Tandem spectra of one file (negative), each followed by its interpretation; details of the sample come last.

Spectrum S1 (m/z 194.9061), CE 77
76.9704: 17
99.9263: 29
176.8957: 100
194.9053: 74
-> Likely inorganic or metal-containing ion. Estimated probability 0.80. tR 4.3 min.

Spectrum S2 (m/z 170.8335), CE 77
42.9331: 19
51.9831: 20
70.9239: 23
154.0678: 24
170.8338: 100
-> Likely inorganic or metal-containing ion. Estimated probability 0.65. The spectrum may be mixed. tR 4.3 min.

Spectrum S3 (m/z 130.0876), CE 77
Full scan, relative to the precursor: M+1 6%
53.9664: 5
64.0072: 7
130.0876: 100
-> Composition C6H12NO2-; not identified further. This scan alone may not settle the call. tR 4.3 min.

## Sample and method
Sample origin: Escherichia coli
Instrument: Thermo Orbitrap Exploris 240
This injection: material: bacterial cell pellet; strain: clinical isolate; time: 0 h; dose: 4x MIC
Project: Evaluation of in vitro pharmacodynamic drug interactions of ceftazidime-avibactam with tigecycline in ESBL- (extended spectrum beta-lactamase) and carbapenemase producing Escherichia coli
